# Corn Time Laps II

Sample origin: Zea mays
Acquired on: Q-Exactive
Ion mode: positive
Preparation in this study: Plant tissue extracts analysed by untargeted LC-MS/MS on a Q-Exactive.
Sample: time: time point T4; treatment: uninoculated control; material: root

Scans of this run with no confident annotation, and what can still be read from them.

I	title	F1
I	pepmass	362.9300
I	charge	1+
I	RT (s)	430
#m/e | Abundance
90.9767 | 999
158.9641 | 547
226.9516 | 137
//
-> Likely salt cluster ion: C2H9O10SNa6+.

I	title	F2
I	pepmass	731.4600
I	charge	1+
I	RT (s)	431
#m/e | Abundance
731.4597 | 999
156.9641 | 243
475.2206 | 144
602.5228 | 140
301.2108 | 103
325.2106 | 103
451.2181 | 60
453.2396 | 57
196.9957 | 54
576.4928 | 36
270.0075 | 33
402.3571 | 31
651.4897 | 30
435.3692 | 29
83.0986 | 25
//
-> Tentative composition C40H69NaO8P+. This scan alone may not settle the call.

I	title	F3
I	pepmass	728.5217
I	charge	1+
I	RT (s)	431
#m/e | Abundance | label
599.5042 | 999 | C39H67O4+
95.0856 | 270 | C7H11+
81.0700 | 249 | C6H9+
109.1012 | 101 | C8H13+
93.0700 | 60 | C7H9+
135.1179 | 50 | C10H15+
169.0262 | 47 | C4H10O5P+
221.9970 | 47 | 
541.9100 | 46 | 
299.9752 | 45 | 
121.9772 | 40 | 
//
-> Likely CCCCCC=CCC=CCCCCCCCC(=O)OCC(COP(=O)(O)OC)OC(=O)CCCCCCCC=CCC=CCCCCC or a close isomer (C40H71O8P, [M+NH4]+).
Ranked candidates for C40H71O8P [M+NH4]+: CCCCCC=CCC=CCCCCCCCC(=O)OCC(COP(=O)(O)OC)OC(=O)CCCCCCCC=CCC=CCCCCC, p=70% | CCC=CCC=CCC=CCCCCCCCCCC(=O)OC(COC(=O)CCCCCCCC=CCCCCCC)COP(=O)(O)OC, p=3% | none of these, p=27%

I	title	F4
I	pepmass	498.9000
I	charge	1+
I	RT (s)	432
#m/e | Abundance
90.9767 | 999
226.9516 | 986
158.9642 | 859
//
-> Likely salt cluster ion: C7H3O10F6Na6+.

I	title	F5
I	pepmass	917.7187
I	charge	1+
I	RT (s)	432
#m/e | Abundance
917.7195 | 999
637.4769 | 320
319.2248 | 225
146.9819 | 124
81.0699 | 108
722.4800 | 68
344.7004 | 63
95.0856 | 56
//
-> Tentative composition C57H98NaO7+. This scan alone may not settle the call.

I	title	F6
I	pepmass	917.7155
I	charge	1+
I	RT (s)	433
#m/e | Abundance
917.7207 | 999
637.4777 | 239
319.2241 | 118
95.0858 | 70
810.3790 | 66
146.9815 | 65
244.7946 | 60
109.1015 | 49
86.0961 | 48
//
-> By mass alone: 109.1015 C8H13+, 95.0858 C7H11+, 86.0961 C5H12N+.

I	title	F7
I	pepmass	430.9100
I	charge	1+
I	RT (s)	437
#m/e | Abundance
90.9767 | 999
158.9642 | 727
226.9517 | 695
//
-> Reads as inorganic or metal-containing ion.

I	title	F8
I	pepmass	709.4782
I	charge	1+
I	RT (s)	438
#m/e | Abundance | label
597.4857 | 999 | 
134.9818 | 926 | CH5NaO4P+
709.4802 | 386 | C38H71NaO8P+ precursor
575.5029 | 238 | 
95.0856 | 118 | C7H11+
81.0701 | 105 | C6H9+
109.1011 | 44 | C8H13+
//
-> C38H71NaO8P+; most likely C38H71O8P as [M+Na]+. No structure assigned. Likely class: Glycerophospholipids.
Ranked candidates for C38H71O8P [M+Na]+: CCCCCC=CCC=CCCCCCCCC(=O)OC(COC(=O)CCCCCCCCCCCCCCC)COP(=O)(O)OC, p=30% | CCCCCC=CCC=CCCCCCCCC(=O)OCC(COP(=O)(O)OC)OC(=O)CCCCCCCCCCCCCCC (in silico), p=5% | CCCCCCC=CCC=CCCCCCCCC(=O)OC(COC(=O)CCCCCCCCCCCCCC)COP(=O)(O)OC, p=4% | CCCCCC=CCC=CCCCCCCCCCC(=O)OC(COC(=O)CCCCCCCCCCCCC)COP(=O)(O)OC, p=3% | none of these, p=58%

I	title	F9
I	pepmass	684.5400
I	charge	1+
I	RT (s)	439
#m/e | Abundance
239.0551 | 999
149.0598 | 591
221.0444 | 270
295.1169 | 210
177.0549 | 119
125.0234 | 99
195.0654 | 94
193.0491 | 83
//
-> By mass alone: 125.0234 C6H5O3+. Candidate ion formulas, none certain: C37H75NNaO8+ 0.10.

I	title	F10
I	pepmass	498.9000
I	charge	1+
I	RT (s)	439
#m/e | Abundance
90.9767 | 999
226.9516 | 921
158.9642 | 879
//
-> Likely salt cluster ion: C7H3O10F6Na6+.

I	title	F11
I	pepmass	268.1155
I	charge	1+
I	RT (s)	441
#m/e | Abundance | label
186.1126 | 999 | C9H16NO3+
172.0969 | 686 | C8H14NO3+
101.0598 | 597 | C5H9O2+
87.0441 | 566 | C4H7O2+
90.9766 | 398 | 
268.1154 | 210 | C11H19NNaO5+ precursor
158.9645 | 119 | 
208.0941 | 46 | C9H15NNaO3+
//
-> C11H19NNaO5+; most likely C11H19NO5 as [M+Na]+. No structure assigned. Likely class: Carboxylic acids and derivatives. This ion alone may not settle the call.

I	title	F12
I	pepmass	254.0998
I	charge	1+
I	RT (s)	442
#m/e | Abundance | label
172.0969 | 999 | C8H14NO3+
87.0441 | 556 | C4H7O2+
254.0994 | 132 | C10H17NNaO5+ precursor
194.0788 | 55 | C8H13NNaO3+
//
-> [M+Na]+ of C10H17NO5; best candidate, uncertain: 2-[acetyl(2-acetyloxyethyl)amino]ethyl acetate, CC(=O)OCCN(CCOC(C)=O)C(C)=O. Likely class: Carboxylic acids and derivatives.
Ranked candidates for C10H17NO5 [M+Na]+: 2-[acetyl(2-acetyloxyethyl)amino]ethyl acetate, CC(=O)OCCN(CCOC(C)=O)C(C)=O, p=65% | none of these, p=35%

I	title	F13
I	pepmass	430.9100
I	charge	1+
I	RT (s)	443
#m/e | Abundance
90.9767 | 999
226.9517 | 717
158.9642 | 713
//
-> Reads as inorganic or metal-containing ion.

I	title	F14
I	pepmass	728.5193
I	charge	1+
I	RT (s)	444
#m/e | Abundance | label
599.5044 | 999 | C39H67O4+
81.0700 | 279 | C6H9+
95.0854 | 260 | C7H11+
399.4727 | 73 | 
699.8661 | 68 | 
109.1013 | 65 | C8H13+
543.9284 | 65 | 
123.1170 | 56 | C9H15+
77.9690 | 48 | 
//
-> Tentatively CCCCCC=CCC=CCCCCCCCC(=O)OCC(COP(=O)(O)OC)OC(=O)CCCCCCCC=CCC=CCCCCC or a related isomer (C40H71O8P, [M+NH4]+). This scan alone may not settle the call.
Ranked candidates for C40H71O8P [M+NH4]+: CCCCCC=CCC=CCCCCCCCC(=O)OCC(COP(=O)(O)OC)OC(=O)CCCCCCCC=CCC=CCCCCC, p=52% | none of these, p=48%

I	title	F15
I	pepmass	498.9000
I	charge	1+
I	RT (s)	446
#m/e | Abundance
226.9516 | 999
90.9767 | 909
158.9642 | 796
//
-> Likely salt cluster ion: C7H3O10F6Na6+.

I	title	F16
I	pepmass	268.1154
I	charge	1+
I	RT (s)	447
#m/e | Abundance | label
186.1125 | 999 | C9H16NO3+
172.0969 | 653 | C8H14NO3+
101.0597 | 529 | C5H9O2+
87.0441 | 416 | C4H7O2+
90.9767 | 315 | 
268.1147 | 239 | C11H19NNaO5+ precursor
158.9644 | 121 | 
208.0941 | 52 | C9H15NNaO3+
//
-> C11H19NNaO5+; most likely C11H19NO5 as [M+Na]+. No structure assigned. Likely class: Carboxylic acids and derivatives. This ion alone may not settle the call.
